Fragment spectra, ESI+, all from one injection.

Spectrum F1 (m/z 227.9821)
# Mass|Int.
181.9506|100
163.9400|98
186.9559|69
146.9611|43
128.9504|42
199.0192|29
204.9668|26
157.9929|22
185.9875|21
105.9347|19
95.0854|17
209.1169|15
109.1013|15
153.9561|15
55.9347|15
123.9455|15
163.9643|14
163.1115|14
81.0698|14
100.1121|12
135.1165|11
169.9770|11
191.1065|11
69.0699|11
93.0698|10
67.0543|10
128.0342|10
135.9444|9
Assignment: Likely iron adduct ion: FeC6H8N2O4+. (p = 0.87). Eluted at 176 s.

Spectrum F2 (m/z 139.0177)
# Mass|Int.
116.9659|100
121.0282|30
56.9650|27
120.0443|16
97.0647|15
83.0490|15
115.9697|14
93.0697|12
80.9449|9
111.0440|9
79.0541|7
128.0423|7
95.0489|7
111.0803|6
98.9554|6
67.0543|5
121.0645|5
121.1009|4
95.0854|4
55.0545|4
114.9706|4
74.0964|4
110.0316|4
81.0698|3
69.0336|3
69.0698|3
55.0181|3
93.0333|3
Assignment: Unknown. Eluted at 177 s.

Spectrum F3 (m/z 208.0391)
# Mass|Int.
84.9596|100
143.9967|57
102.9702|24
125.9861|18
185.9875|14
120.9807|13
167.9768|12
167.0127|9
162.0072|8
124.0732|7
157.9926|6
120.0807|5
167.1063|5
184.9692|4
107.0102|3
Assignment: Likely calcium adduct ion: CaC7H10N3O2+. (p = 0.63). Eluted at 181 s.

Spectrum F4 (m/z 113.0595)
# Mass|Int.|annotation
113.0595|100|C6H9O2+ precursor
69.0335|62|C4H5O+ (loss of C2H4O)
96.0807|12|
79.0542|7|
72.9371|6|
67.0543|5|C5H7+ (loss of CH2O2)
69.0699|4|C5H9+ (loss of CO2)
90.9476|4|
70.0287|4|
71.0491|3|C4H7O+ (loss of C2H2O)
95.0491|3|C6H7O+ (loss of H2O)
70.0652|3|
96.0079|2|
68.0495|2|
97.0647|2|
70.0367|2|
Assignment: [M+H-H2O]+ of C6H10O3; best candidate, uncertain: (Hydroxyethyl)methacrylate, C=C(C)C(=O)OCCO. (p = 0.66). Eluted at 181 s.
Possible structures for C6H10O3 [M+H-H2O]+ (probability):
(Hydroxyethyl)methacrylate, C=C(C)C(=O)OCCO, p=66%
none of these, p=34%

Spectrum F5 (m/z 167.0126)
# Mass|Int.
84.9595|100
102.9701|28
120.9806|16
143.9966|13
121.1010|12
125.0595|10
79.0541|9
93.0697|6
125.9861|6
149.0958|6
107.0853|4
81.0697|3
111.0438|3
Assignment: Likely inorganic or metal-containing ion. (p = 0.80). Eluted at 183 s.

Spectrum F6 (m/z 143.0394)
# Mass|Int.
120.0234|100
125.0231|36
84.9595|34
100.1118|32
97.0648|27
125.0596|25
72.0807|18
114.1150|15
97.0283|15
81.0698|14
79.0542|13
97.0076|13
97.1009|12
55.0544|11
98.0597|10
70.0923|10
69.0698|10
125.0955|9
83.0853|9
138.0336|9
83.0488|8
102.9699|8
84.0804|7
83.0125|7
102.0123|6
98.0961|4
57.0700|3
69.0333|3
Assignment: Small ions: 98.0597 C5H8NO+, 97.0648 C6H9O+, 83.0488 C5H7O+, 81.0698 C6H9+, 79.0542 C6H7+, 69.0698 C5H9+. Eluted at 183 s.

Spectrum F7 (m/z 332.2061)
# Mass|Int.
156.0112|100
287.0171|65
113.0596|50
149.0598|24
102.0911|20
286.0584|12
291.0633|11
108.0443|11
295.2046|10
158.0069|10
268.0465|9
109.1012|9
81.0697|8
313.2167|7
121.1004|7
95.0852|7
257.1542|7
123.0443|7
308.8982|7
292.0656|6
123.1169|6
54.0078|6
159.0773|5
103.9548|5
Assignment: Best ion formula, uncertain: C16H30NO6+. This scan alone may not settle the call. Much of the strong signal is not assigned to this ion. Eluted at 185 s.

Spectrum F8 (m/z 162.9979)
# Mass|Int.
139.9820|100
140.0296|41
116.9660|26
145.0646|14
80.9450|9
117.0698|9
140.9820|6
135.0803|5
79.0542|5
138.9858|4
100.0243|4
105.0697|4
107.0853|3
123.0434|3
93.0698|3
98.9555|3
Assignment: Likely inorganic or metal-containing ion. This scan alone may not settle the call. (p = 0.78). Eluted at 185 s.

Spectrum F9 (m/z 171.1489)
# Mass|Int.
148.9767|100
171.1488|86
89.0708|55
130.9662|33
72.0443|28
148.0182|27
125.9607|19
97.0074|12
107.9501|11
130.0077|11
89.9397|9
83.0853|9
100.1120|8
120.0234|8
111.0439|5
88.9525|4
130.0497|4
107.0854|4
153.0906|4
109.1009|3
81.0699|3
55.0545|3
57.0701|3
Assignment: Best ion formula, uncertain: C9H19N2O+. Much of the strong signal is not assigned to this ion. Eluted at 186 s.

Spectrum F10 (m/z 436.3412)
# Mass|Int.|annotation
149.0231|100|C8H5O3+
71.0855|21|C5H11+
57.0700|15|C4H9+
167.0334|14|C8H7O4+
384.9624|5|
89.0592|3|
396.0673|3|
215.0484|3|
Assignment: Ion C26H46NO4+, likely [M+NH4]+ of C26H42O4; structure open. Likely class: Benzene and substituted derivatives. (p = 0.91). Eluted at 186 s.
Possible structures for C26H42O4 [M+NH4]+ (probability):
Dinonyl phthalate, CCCCCCCCCOC(=O)c1ccccc1C(=O)OCCCCCCCCC, p=11%
Octyl decyl phthalate, CCCCCCCCCCOC(=O)c1ccccc1C(=O)OCCCCCCCC, p=5%
1-O-heptyl 2-O-undecyl benzene-1,2-dicarboxylate, CCCCCCCCCCCOC(=O)c1ccccc1C(=O)OCCCCCCC, p=4%
bis(2-ethylheptyl) benzene-1,2-dicarboxylate, CCCCCC(CC)COC(=O)c1ccccc1C(=O)OCC(CC)CCCCC, p=3%
none of these, p=77%

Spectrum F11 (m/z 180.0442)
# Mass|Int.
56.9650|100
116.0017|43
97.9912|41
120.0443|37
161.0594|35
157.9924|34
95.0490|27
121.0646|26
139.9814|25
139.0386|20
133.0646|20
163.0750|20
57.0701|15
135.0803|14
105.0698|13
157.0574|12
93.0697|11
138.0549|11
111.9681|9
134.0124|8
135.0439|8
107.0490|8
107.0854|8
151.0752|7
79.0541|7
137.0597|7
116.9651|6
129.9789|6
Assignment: Small ions: 105.0698 C8H9+, 57.0701 C4H9+. Eluted at 187 s.

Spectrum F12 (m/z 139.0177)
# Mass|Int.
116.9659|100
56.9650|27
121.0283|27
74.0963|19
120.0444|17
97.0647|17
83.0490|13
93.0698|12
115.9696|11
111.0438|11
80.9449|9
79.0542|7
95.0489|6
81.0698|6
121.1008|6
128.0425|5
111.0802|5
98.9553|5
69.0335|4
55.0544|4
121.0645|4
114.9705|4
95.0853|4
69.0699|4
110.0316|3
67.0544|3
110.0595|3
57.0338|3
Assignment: No confident match or formula. Eluted at 187 s.

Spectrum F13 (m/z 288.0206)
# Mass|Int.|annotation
156.0111|100|C6H6NO2S+ (loss of C4H5ClN2O)
108.0442|32|C6H6NO+ (loss of C4H5ClN2O2S)
113.0595|25|C6H9O2+ (loss of C4H2ClN3OS)
158.0064|16|
157.0147|11|
92.0493|8|C6H6N+ (loss of C4H5ClN2O3S)
68.0495|6|C4H6N+
288.0198|4|C10H11ClN3O3S+ precursor
90.9765|4|
132.0135|3|
109.0476|3|
Assignment: [M+H]+ of C10H10ClN3O3S; best candidate, uncertain: Cc1onc(NS(=O)(=O)c2ccc(N)cc2)c1Cl. (p = 0.66). Eluted at 189 s.
Possible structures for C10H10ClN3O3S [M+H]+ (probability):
Cc1onc(NS(=O)(=O)c2ccc(N)cc2)c1Cl, p=66%
none of these, p=34%

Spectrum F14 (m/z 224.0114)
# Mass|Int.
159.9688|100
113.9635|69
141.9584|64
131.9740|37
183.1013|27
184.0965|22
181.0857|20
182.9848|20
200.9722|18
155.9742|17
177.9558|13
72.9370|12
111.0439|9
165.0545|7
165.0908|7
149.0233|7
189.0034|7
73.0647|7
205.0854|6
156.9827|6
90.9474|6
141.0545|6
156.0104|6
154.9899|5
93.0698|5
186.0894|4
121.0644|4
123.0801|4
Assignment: Likely iron adduct ion: FeC7H10N3O2+. (p = 0.88). Eluted at 190 s.

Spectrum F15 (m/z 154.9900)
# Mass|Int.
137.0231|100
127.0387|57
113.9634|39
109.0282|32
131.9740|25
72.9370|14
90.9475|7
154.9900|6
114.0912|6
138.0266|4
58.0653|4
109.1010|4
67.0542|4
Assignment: Likely iron adduct ion: FeC4H7N2O+. This scan alone may not settle the call. (p = 0.91). Eluted at 191 s.

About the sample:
MS platform: Q Exactive
Sample: method: C18 reverse phase, positive ESI, Q Exactive; run type: standard; extract: ethyl acetate
Study: Chemical and Genetic Fungal Diversity
Repository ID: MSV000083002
